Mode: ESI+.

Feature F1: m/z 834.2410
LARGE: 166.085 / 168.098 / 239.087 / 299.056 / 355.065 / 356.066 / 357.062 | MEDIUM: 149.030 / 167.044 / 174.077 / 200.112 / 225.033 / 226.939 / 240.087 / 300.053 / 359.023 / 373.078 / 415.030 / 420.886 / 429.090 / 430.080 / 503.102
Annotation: Tentative composition C38H44NO20+. tR 12.7 min.
Peaks:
  m/z 503.102 C20H23O15+
  m/z 415.030 C19H11O11+
  m/z 373.078 C15H17O11+
  m/z 359.023 C13H11O12+
  m/z 357.062 C18H13O8+
  m/z 356.066 C7H18NO15+
  m/z 355.065 C15H15O10+
  m/z 299.056 C16H11O6+
  m/z 240.087 C11H14NO5+
  m/z 239.087 C19H11+

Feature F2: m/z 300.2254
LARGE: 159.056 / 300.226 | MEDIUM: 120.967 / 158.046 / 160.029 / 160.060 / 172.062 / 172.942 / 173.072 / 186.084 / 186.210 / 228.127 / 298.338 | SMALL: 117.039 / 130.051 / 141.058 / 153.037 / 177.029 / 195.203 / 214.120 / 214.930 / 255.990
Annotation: No confident match or formula. tR 7.1 min.

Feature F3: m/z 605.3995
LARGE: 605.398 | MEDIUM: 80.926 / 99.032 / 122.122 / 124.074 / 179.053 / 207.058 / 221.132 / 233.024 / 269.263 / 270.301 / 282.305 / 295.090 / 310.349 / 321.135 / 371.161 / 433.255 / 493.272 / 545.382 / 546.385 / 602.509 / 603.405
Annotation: Tentative composition C33H58NaO8+. Another ion of the same compound would help confirm this. tR 10.2 min.

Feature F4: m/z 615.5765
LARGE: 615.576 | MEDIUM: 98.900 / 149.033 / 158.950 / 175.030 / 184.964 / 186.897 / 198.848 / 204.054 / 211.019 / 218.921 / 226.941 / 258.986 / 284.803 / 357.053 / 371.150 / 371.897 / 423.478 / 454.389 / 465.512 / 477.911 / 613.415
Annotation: Tentative composition C38H76N2NaO2+. Another ion of the same compound would help confirm this. Much of the strong signal is not assigned to this ion. tR 12.5 min.

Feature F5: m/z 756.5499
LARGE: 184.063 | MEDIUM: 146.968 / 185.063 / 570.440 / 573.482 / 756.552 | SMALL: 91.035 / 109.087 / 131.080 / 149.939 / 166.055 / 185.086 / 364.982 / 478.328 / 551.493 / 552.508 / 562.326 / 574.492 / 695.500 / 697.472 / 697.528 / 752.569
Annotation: Tentative composition C42H79NO8P+. A better scan would help confirm this. Much of the strong signal is not assigned to this ion. tR 9.1 min.

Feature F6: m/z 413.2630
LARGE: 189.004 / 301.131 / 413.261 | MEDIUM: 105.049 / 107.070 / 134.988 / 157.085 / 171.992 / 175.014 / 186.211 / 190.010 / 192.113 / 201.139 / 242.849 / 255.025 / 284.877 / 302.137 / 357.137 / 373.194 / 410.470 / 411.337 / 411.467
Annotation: Unknown. tR 9.7 min.

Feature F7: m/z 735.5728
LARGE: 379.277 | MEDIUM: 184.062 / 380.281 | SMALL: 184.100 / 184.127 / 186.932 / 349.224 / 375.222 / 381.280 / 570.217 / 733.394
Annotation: Tentative composition C42H80NaO8+. A better scan would help confirm this. Much of the strong signal is not assigned to this ion. tR 8.6 min.

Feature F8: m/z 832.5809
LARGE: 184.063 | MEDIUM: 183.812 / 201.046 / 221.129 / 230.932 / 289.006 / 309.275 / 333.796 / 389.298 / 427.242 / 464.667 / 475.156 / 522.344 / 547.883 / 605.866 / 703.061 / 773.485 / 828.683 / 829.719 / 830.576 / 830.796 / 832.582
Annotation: Tentative composition C48H83NO8P+. A better scan would help confirm this. Much of the strong signal is not assigned to this ion. tR 9.9 min.

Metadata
Source: Homo sapiens
Acquired on: maXis
Method: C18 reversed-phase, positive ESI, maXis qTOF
Material: sputum
Dataset: Cross Sectional CF Sputum Samples
Repository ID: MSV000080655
